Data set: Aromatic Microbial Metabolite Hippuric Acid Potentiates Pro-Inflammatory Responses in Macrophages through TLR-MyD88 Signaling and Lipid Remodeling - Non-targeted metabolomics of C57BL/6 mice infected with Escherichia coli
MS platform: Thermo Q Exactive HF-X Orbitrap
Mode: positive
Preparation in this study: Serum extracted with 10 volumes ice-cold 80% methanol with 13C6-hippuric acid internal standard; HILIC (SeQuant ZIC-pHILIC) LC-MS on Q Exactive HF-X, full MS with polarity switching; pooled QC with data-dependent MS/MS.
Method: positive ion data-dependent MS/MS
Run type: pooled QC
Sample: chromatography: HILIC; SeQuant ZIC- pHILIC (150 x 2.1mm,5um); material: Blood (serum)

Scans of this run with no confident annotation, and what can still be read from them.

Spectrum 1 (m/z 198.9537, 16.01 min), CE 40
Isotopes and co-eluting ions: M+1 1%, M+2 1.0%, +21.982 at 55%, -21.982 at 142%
strong (>30%): 198.9537 [precursor]
medium (5-30%): 180.9425 [CH4NaO5P2+ (H2O lost)]
weak (<5%): 69.0699
Annotation: [M+Na]+ of CH6O6P2, probably Medronic acid, O=P(O)(O)CP(=O)(O)O. Likely class: Organic phosphonic acids and derivatives. This scan alone may not settle the call.
Chance of each structure for CH6O6P2 [M+Na]+: Medronic acid, O=P(O)(O)CP(=O)(O)O 0.77; not listed 0.23

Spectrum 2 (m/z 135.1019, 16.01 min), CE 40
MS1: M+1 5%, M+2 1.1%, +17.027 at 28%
strong (>30%): 101.9569 73.0651 [C4H9O+ (C2H6O2 lost)]
medium (5-30%): 108.4638 67.4658
Annotation: Ion formula C6H15O3+; adduct and structure open. This scan alone may not settle the call.
Chance of each structure for C6H14O3 [M+H]+: 2-(2-Ethoxyethoxy)ethanol, CCOCCOCCO 0.31; 1-methoxy-2-(methoxymethoxy)propane, COCOC(C)COC 0.04; not listed 0.65

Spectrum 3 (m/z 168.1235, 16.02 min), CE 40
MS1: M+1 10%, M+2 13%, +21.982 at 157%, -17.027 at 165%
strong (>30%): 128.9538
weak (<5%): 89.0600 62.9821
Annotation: Ion formula C6H18NO4+; adduct and structure open. This scan alone may not settle the call. Some main peaks are unassigned, so the spectrum may be mixed.
